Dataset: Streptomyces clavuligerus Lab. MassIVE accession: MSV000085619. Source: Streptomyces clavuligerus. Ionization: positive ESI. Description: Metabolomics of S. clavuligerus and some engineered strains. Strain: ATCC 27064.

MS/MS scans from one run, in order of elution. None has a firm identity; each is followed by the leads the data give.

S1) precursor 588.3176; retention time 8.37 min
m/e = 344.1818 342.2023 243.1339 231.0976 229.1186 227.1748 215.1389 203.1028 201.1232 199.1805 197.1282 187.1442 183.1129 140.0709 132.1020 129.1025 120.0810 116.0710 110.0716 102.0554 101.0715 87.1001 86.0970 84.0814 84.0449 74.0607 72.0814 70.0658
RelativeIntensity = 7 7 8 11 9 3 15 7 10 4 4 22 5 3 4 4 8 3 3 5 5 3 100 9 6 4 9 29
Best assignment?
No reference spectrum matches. Candidate ion formulas, none certain: C33H42N5O5+ (88% of fragment height). Fragments with one fitting formula: 120.0810 C8H10N+, 101.0715 C4H9N2O+, 86.0970 C5H12N+, 84.0814 C5H10N+, 84.0449 C4H6NO+, 72.0814 C4H10N+. Often a marker: 86.0970 (leucine or isoleucine immonium); isomers are possible.

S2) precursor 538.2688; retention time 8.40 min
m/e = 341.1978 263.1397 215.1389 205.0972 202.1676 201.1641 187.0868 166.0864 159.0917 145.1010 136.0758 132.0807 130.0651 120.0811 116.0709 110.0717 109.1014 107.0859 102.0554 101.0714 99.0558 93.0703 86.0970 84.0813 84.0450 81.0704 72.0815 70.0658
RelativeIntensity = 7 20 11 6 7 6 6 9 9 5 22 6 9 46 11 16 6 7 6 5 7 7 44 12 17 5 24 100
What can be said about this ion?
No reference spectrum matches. Formula: undetermined. Fragments with one fitting formula: 159.0917 C10H11N2+, 145.1010 C11H13+, 136.0758 C8H10NO+, 132.0807 C9H10N+, 130.0651 C9H8N+, 120.0811 C8H10N+, 116.0709 C5H10NO2+, 110.0717 C5H8N3+, 109.1014 C8H13+, 107.0859 C8H11+, 102.0554 C4H8NO2+, 101.0714 C4H9N2O+, 99.0558 C4H7N2O+, 93.0703 C7H9+, 86.0970 C5H12N+, 84.0813 C5H10N+, 84.0450 C4H6NO+, 81.0704 C6H9+, 72.0815 C4H10N+. Often a marker: 136.0758 (tyrosine immonium), 120.0811 (phenylalanine immonium), 110.0717 (histidine immonium); isomers are possible.

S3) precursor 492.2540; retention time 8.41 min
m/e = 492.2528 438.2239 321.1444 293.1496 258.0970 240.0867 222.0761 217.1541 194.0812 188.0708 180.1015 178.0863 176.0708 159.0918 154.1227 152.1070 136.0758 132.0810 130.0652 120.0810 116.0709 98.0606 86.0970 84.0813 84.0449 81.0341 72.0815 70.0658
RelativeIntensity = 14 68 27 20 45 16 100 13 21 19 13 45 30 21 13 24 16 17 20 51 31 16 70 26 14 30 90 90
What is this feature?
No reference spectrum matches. Formula: undetermined. Losses from the precursor: 3 H2O to 438.2239. Fragments with one fitting formula: 159.0918 C10H11N2+, 154.1227 C9H16NO+, 152.1070 C9H14NO+, 136.0758 C8H10NO+, 132.0810 C9H10N+, 130.0652 C9H8N+, 120.0810 C8H10N+, 116.0709 C5H10NO2+, 98.0606 C5H8NO+, 86.0970 C5H12N+, 84.0813 C5H10N+, 84.0449 C4H6NO+, 81.0341 C5H5O+, 72.0815 C4H10N+. Often a marker: 159.0918 (tryptophan immonium), 136.0758 (tyrosine immonium), 130.0652 (indole methylene); isomers are possible.

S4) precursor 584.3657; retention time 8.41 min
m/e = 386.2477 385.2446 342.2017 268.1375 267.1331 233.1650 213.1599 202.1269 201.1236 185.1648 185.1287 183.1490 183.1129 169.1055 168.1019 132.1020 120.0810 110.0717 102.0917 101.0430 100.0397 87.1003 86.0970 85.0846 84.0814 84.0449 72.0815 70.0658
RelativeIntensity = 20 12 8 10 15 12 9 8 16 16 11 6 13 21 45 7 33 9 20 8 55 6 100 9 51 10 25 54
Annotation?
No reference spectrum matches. Formula: undetermined. Fragments with one fitting formula: 132.1020 C6H14NO2+, 120.0810 C8H10N+, 110.0717 C5H8N3+, 102.0917 C5H12NO+, 100.0397 C4H6NO2+, 86.0970 C5H12N+, 84.0814 C5H10N+, 84.0449 C4H6NO+, 72.0815 C4H10N+. Often a marker: 120.0810 (phenylalanine immonium), 86.0970 (leucine or isoleucine immonium), 84.0814 (lysine or pipecolate immonium); isomers are possible.

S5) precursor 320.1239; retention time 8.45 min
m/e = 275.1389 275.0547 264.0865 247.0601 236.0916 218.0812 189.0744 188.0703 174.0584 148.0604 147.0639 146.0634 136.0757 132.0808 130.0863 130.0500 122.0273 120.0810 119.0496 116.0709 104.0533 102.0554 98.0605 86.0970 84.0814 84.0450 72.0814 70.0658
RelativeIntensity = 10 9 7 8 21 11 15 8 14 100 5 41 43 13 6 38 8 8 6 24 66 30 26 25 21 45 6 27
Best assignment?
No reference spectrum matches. Formula: undetermined. Fragments with one fitting formula: 136.0757 C8H10NO+, 132.0808 C9H10N+, 130.0863 C6H12NO2+, 130.0500 C5H8NO3+, 120.0810 C8H10N+, 116.0709 C5H10NO2+, 102.0554 C4H8NO2+, 98.0605 C5H8NO+, 86.0970 C5H12N+, 84.0814 C5H10N+, 84.0450 C4H6NO+, 72.0814 C4H10N+. Often a marker: 136.0757 (tyrosine immonium), 86.0970 (leucine or isoleucine immonium), 84.0814 (lysine or pipecolate immonium); isomers are possible.

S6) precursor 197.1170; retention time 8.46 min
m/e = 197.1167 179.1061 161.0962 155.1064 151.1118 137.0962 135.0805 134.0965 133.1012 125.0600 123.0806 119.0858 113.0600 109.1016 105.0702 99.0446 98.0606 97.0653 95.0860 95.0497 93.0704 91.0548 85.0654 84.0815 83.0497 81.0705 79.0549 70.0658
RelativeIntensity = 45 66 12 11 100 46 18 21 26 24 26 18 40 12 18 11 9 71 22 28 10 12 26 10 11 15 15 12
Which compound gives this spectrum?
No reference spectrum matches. Formula: undetermined. Losses from the precursor: H2O to 179.1061, CH2O2 to 151.1118, C2H4O2 to 137.0962, CH2O2 + H2O to 133.1012. Fragments with one fitting formula: 155.1064 C9H15O2+, 151.1118 C10H15O+, 137.0962 C9H13O+, 135.0805 C9H11O+, 134.0965 C9H12N+, 133.1012 C10H13+, 125.0600 C7H9O2+, 123.0806 C8H11O+, 119.0858 C9H11+, 113.0600 C6H9O2+, 109.1016 C8H13+, 105.0702 C8H9+, 99.0446 C5H7O2+, 97.0653 C6H9O+, 95.0860 C7H11+, 95.0497 C6H7O+, 93.0704 C7H9+, 91.0548 C7H7+, 85.0654 C5H9O+, 83.0497 C5H7O+, 81.0705 C6H9+, 79.0549 C6H7+.

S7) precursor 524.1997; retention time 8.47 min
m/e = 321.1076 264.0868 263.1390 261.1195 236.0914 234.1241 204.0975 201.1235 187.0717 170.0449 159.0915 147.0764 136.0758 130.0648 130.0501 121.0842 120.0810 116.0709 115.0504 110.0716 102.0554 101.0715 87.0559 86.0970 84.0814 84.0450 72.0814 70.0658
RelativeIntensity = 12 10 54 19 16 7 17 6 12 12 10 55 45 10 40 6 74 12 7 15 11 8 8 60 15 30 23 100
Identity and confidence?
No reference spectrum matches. Formula: undetermined. Fragments with one fitting formula: 159.0915 C10H11N2+, 147.0764 C5H11N2O3+, 136.0758 C8H10NO+, 130.0648 C9H8N+, 130.0501 C5H8NO3+, 120.0810 C8H10N+, 116.0709 C5H10NO2+, 115.0504 C4H7N2O2+, 110.0716 C5H8N3+, 102.0554 C4H8NO2+, 101.0715 C4H9N2O+, 87.0559 C3H7N2O+, 86.0970 C5H12N+, 84.0814 C5H10N+, 84.0450 C4H6NO+, 72.0814 C4H10N+. Often a marker: 136.0758 (tyrosine immonium), 120.0810 (phenylalanine immonium), 110.0716 (histidine immonium); isomers are possible.

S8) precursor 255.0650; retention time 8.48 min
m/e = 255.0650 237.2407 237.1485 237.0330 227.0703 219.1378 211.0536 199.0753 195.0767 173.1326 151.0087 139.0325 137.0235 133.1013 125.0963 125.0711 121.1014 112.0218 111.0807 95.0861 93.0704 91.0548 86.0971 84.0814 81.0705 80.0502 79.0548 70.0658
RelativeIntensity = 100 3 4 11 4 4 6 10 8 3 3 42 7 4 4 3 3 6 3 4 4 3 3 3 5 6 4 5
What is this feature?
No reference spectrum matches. Formula: undetermined. Fragments with one fitting formula: 125.0711 C6H9N2O+, 111.0807 C7H11O+, 95.0861 C7H11+, 93.0704 C7H9+, 91.0548 C7H7+, 86.0971 C5H12N+, 84.0814 C5H10N+, 81.0705 C6H9+, 80.0502 C5H6N+, 79.0548 C6H7+.

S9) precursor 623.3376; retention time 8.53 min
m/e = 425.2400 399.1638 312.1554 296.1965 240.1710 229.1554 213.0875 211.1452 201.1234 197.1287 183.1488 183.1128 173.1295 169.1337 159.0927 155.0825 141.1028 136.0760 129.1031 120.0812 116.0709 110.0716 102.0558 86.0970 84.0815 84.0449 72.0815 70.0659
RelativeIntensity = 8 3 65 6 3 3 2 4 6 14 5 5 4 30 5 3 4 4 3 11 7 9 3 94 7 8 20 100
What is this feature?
Likely deferrioxamine E, O=C1CCC(O)=NCCCCCN(O)C(=O)CCC(O)=NCCCCCN(O)C(=O)CCC(O)=NCCCCCN1O (C27H48N6O9, [M+Na]+). Likely class: Macrolactams. Another ion of the same compound would help confirm this. Estimated probability 0.78.
Peak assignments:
- 70.0659 C4H8N+
- 72.0815 C4H10N+
- 84.0449 C4H6NO+
- 84.0815 C5H10N+
- 86.0970 C5H12N+
- 110.0716 C5H8N3+
- 116.0709 C5H10NO2+
- 120.0812 C8H10N+
- 136.0760 C8H10NO+
- 159.0927 C10H11N2+
- 169.1337 C9H17N2O+
- 183.1128 C9H15N2O2+
- 183.1488 C10H19N2O+
- 197.1287 C10H17N2O2+
- 201.1234 C9H17N2O3+
- 312.1554 C14H22N3O5+
- 425.2400 C20H33N4O6+

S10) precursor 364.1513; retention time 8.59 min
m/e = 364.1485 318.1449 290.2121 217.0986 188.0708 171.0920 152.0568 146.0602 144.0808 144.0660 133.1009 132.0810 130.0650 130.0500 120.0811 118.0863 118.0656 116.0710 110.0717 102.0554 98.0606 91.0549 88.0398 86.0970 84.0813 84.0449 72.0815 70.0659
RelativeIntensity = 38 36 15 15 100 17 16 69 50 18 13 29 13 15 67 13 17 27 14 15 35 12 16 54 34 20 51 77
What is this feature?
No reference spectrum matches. Formula: undetermined. Fragments with one fitting formula: 171.0920 C11H11N2+, 144.0808 C10H10N+, 144.0660 C6H10NO3+, 133.1009 C10H13+, 132.0810 C9H10N+, 130.0650 C9H8N+, 130.0500 C5H8NO3+, 120.0811 C8H10N+, 118.0863 C5H12NO2+, 118.0656 C8H8N+, 116.0710 C5H10NO2+, 110.0717 C5H8N3+, 102.0554 C4H8NO2+, 98.0606 C5H8NO+, 91.0549 C7H7+, 88.0398 C3H6NO2+, 86.0970 C5H12N+, 84.0813 C5H10N+, 84.0449 C4H6NO+. Often a marker: 120.0811 (phenylalanine immonium), 86.0970 (leucine or isoleucine immonium), 84.0813 (lysine or pipecolate immonium); isomers are possible.

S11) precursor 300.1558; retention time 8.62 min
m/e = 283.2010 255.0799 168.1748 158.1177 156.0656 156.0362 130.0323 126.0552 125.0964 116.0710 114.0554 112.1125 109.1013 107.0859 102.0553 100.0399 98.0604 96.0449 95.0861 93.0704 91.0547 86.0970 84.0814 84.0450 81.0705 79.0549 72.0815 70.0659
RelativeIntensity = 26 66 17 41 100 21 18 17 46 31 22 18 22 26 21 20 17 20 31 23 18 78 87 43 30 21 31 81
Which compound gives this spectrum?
Best ion formula, uncertain: C13H22N3O5+. The call may need more than this one scan. Estimated probability 0.66.
Peak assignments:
- 70.0659 C4H8N+
- 72.0815 C4H10N+
- 79.0549 C6H7+
- 81.0705 C6H9+
- 84.0450 C4H6NO+
- 84.0814 C5H10N+
- 86.0970 C5H12N+
- 91.0547 C7H7+
- 93.0704 C7H9+
- 95.0861 C7H11+
- 96.0449 C5H6NO+
- 98.0604 C5H8NO+
- 100.0399 C4H6NO2+
- 102.0553 C4H8NO2+
- 107.0859 C8H11+
- 109.1013 C8H13+
- 112.1125 C7H14N+
- 114.0554 C5H8NO2+
- 116.0710 C5H10NO2+
- 125.0964 C8H13O+
- 126.0552 C6H8NO2+
- 156.0656 C7H10NO3+
- 158.1177 C8H16NO2+
- 168.1748 C11H22N+

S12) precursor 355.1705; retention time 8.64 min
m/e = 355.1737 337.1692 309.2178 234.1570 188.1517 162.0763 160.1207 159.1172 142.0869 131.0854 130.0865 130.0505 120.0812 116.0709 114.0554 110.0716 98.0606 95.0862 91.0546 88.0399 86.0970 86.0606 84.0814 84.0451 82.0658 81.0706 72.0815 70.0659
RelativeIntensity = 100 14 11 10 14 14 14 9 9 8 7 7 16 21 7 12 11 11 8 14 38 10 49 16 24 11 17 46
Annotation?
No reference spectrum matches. Formula: undetermined. Fragments with one fitting formula: 162.0763 C6H12NO4+, 159.1172 C12H15+, 142.0869 C7H12NO2+, 131.0854 C10H11+, 130.0865 C6H12NO2+, 130.0505 C5H8NO3+, 120.0812 C8H10N+, 116.0709 C5H10NO2+, 114.0554 C5H8NO2+, 110.0716 C5H8N3+, 98.0606 C5H8NO+, 95.0862 C7H11+, 91.0546 C7H7+, 88.0399 C3H6NO2+, 86.0970 C5H12N+, 86.0606 C4H8NO+, 84.0814 C5H10N+, 84.0451 C4H6NO+, 81.0706 C6H9+. Often a marker: 120.0812 (phenylalanine immonium), 110.0716 (histidine immonium), 91.0546 (benzyl or tropylium); isomers are possible.

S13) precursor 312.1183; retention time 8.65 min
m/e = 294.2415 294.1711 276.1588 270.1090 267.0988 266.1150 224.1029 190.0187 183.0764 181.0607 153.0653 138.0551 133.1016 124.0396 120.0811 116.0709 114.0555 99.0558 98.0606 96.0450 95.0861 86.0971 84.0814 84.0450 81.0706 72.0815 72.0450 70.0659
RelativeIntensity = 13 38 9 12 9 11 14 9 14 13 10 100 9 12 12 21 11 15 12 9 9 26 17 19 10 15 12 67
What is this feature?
Ion C13H18N3O6+, likely [M+H]+ of C13H17N3O6; structure open. Likely class: Carboxylic acids and derivatives. Estimated probability 0.77.
Peak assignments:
- 70.0659 C4H8N+
- 72.0450 C3H6NO+
- 72.0815 C4H10N+
- 81.0706 C6H9+
- 84.0450 C4H6NO+
- 84.0814 C5H10N+
- 86.0971 C5H12N+
- 95.0861 C7H11+
- 96.0450 C5H6NO+
- 98.0606 C5H8NO+
- 99.0558 C4H7N2O+
- 114.0555 C5H8NO2+
- 116.0709 C5H10NO2+
- 120.0811 C8H10N+
- 124.0396 C6H6NO2+
- 133.1016 C10H13+
- 138.0551 C7H8NO2+
- 153.0653 C7H9N2O2+
- 181.0607 C8H9N2O3+
- 183.0764 C8H11N2O3+
- 224.1029 C10H14N3O3+
- 266.1150 C12H16N3O4+
- 267.0988 C12H15N2O5+
- 270.1090 C11H16N3O5+

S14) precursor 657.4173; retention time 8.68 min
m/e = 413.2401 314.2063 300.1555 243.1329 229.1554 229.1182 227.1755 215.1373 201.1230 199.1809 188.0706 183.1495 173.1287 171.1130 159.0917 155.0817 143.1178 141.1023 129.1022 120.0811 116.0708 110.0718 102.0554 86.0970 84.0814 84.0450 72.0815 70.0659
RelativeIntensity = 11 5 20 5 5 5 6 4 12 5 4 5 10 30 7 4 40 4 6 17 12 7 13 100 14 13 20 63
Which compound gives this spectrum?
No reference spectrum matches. Formula: undetermined. Fragments with one fitting formula: 173.1287 C8H17N2O2+, 171.1130 C8H15N2O2+, 159.0917 C10H11N2+, 143.1178 C7H15N2O+, 129.1022 C6H13N2O+, 120.0811 C8H10N+, 116.0708 C5H10NO2+, 110.0718 C5H8N3+, 102.0554 C4H8NO2+, 86.0970 C5H12N+, 84.0814 C5H10N+, 84.0450 C4H6NO+. Often a marker: 120.0811 (phenylalanine immonium), 86.0970 (leucine or isoleucine immonium); isomers are possible.

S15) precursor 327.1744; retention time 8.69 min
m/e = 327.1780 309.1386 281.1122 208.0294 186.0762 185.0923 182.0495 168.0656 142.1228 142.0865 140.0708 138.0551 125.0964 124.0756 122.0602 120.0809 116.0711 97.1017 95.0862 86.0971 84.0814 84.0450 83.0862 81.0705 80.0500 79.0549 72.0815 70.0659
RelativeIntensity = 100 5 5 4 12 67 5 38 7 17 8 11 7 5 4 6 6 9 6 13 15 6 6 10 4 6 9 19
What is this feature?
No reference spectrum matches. Candidate ion formulas, none certain: C16H27N2O3S+ (81% of fragment height). Fragments with one fitting formula: 168.0656 C8H10NO3+, 142.1228 C8H16NO+, 142.0865 C7H12NO2+, 140.0708 C7H10NO2+, 138.0551 C7H8NO2+, 125.0964 C8H13O+, 124.0756 C7H10NO+, 122.0602 C7H8NO+, 120.0809 C8H10N+, 116.0711 C5H10NO2+, 97.1017 C7H13+, 95.0862 C7H11+, 86.0971 C5H12N+, 84.0814 C5H10N+, 84.0450 C4H6NO+, 83.0862 C6H11+, 81.0705 C6H9+, 80.0500 C5H6N+. Often a marker: 86.0971 (leucine or isoleucine immonium), 84.0814 (lysine or pipecolate immonium); isomers are possible.
